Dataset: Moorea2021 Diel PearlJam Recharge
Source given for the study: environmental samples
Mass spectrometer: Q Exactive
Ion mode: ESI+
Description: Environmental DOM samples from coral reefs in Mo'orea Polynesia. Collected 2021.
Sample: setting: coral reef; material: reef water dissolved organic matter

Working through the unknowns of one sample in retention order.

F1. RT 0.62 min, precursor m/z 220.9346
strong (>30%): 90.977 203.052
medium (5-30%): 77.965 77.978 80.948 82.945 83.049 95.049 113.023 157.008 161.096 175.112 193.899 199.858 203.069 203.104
No confident formula. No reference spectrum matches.

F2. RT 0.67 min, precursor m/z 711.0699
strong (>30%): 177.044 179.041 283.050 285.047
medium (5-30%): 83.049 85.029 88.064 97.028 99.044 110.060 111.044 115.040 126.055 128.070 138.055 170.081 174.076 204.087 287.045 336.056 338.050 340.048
Small ions: 174.076 C7H12NO4+, 170.081 C8H12NO3+, 138.055 C7H8NO2+, 128.070 C6H10NO2+, 126.055 C6H8NO2+, 111.044 C6H7O2+, 110.060 C6H8NO+, 99.044 C5H7O2+, 97.028 C5H5O2+, 85.029 C4H5O2+, 83.049 C5H7O+. No confident formula. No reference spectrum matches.

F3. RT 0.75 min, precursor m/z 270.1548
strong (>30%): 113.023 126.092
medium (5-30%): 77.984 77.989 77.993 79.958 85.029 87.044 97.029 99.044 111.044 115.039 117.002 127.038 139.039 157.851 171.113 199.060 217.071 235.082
Small ions: 171.113 C8H15N2O2+. Candidate ion formulas, none certain: C10H24NO7+ (score 0.46, explains 50%). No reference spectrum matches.

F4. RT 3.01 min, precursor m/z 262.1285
strong (>30%): 126.055 [C6H8NO2+] 152.071 [C8H10NO2+] 168.066 [C8H10NO3+] 184.097 [C9H14NO3+]
medium (5-30%): 97.065 [C6H9O+] 109.065 [C7H9O+] 123.081 [C8H11O+] 140.071 [C7H10NO2+] 147.091 155.070 [C8H11O3+] 165.102 166.086 [C9H12NO2+] 167.070 [C9H11O3+] 181.085 [C10H13O3+] 199.096 [C10H15O4+] 209.117 220.118 [C9H18NO5+] 226.107 [C11H16NO4+] 227.092 [C11H15O5+] 227.127 244.134 245.101
C11H20NO6+; most likely C11H19NO6 as [M+H]+. No structure assigned.

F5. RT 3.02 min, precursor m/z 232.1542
strong (>30%): 109.065 [C7H9O+] 127.076 [C7H11O2+] 151.075 [C9H11O2+] 155.070 [C8H11O3+] 169.086 [C9H13O3+] 197.081 214.050 215.093
medium (5-30%): 81.070 [C6H9+] 83.050 [C5H7O+] 97.065 [C6H9O+] 99.044 [C5H7O2+] 123.080 [C8H11O+] 179.070 179.107 [C11H15O2+] 186.055 186.092 186.127 197.117 [C11H17O3+] 214.106 214.160 215.127
C11H22NO4+; most likely C11H18O4 as [M+NH4]+. No structure assigned.

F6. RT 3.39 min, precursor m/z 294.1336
strong (>30%): 276.122 [C15H18NO4+] 294.134 [precursor]
medium (5-30%): 203.094 [C12H13NO2+•] 204.102 [C12H14NO2+] 221.104 230.118 [C14H16NO2+] 248.128 [C14H18NO3+] 258.113 [C15H16NO3+]
weak (<5%): 139.076 [C8H11O2+] 160.076 [C10H10NO+] 165.115 167.071 [C9H11O3+] 188.107 202.086 [C12H12NO2+] 216.102 [C13H14NO2+] 220.095 232.097 241.107 [C12H17O5+] 249.123 259.118 276.090 277.119
C15H20NO5+; most likely C15H19NO5 as [M+H]+. No structure assigned.

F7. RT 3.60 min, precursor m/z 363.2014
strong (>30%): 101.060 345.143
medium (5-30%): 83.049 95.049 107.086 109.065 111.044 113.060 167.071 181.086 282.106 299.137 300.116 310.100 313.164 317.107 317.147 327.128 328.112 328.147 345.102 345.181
Small ions: 113.060 C6H9O2+, 111.044 C6H7O2+, 109.065 C7H9O+, 107.086 C8H11+, 101.060 C5H9O2+, 95.049 C6H7O+, 83.049 C5H7O+. No confident formula. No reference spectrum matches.

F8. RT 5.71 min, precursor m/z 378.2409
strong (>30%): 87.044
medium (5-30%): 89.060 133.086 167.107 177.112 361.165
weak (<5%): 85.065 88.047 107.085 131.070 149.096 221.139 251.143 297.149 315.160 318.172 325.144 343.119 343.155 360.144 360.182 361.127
Small ions: 167.107 C10H15O2+, 133.086 C6H13O3+, 89.060 C4H9O2+, 87.044 C4H7O2+. Possible markers: 133.086 (polyethylene glycol unit), 89.060 (polyethylene glycol unit). Candidate ion formulas, none certain: C18H37NO5P+ (score 0.20, explains 67%). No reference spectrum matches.

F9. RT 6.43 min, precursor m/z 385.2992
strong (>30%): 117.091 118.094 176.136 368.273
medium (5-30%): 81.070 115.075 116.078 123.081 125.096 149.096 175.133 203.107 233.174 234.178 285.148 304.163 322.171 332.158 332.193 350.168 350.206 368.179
Losses from the precursor: NH3 to 368.273. Small ions: 125.096 C8H13O+, 123.081 C8H11O+, 117.091 C6H13O2+, 115.075 C6H11O2+, 81.070 C6H9+. No confident formula. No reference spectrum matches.

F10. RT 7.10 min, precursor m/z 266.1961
strong (>30%): 101.060 [C5H9O2+]
medium (5-30%): 131.107 [C7H15O2+] 231.138 249.149
weak (<5%): 95.049 107.085 111.044 115.075 119.085 [C9H11+] 135.081 143.107 153.091 165.091 189.091 193.086 203.143 205.158 217.107 231.102 248.167 249.111 249.172
Best ion formula, uncertain: C12H28NO5+.

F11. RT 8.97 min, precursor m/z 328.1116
strong (>30%): 97.011 [C5H5S+] 99.044 [C5H7O2+]
medium (5-30%): 96.056 [C4H6N3+] 220.054 [C10H10N3OS+] 244.108 [C13H14N3O2+] 311.186
weak (<5%): 81.070 93.070 95.085 111.080 121.065 124.051 137.096 157.049 195.023 209.117 229.107 233.154 275.199 293.175 293.211 328.112 [precursor]
Best ion formula, uncertain: C17H18N3O2S+.
Chance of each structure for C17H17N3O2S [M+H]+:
  13% Cc1ccc(OCC(=O)N(Cc2cccs2)c2ccn[nH]2)cc1
  87% none of these

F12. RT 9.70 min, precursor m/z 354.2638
strong (>30%): 93.070 [C7H9+] 95.086 [C7H11+] 109.101 [C8H13+] 149.060 [C9H9O2+] 291.196 [C18H27O3+] 319.190 319.227 [C20H31O3+]
medium (5-30%): 81.070 [C6H9+] 107.086 [C8H11+] 111.080 [C7H11O+] 113.060 [C6H9O2+] 121.101 [C9H13+] 131.085 [C10H11+] 139.075 [C8H11O2+] 151.112 [C10H15O+] 157.101 [C12H13+] 181.122 [C11H17O2+] 277.179 [C17H25O3+] 287.201 [C19H27O2+] 301.216 [C20H29O2+] 337.201 337.237 [C20H33O4+]
Best ion formula, uncertain: C20H36NO4+.

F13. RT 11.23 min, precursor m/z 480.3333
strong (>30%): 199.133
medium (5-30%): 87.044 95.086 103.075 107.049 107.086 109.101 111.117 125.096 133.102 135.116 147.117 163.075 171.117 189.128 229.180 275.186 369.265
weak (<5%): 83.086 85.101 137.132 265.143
Small ions: 171.117 C13H15+, 147.117 C11H15+, 135.116 C10H15+, 133.102 C10H13+, 125.096 C8H13O+, 111.117 C8H15+, 109.101 C8H13+, 107.049 C7H7O+, 103.075 C5H11O2+, 95.086 C7H11+, 87.044 C4H7O2+. Candidate ion formulas, none certain: C27H46NO6+ (score 0.40, explains 93%). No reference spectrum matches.

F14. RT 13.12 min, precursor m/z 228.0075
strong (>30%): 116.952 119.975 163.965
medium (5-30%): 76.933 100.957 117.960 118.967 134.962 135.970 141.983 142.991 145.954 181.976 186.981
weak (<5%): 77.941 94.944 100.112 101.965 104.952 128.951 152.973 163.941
Likely inorganic or metal-containing ion.
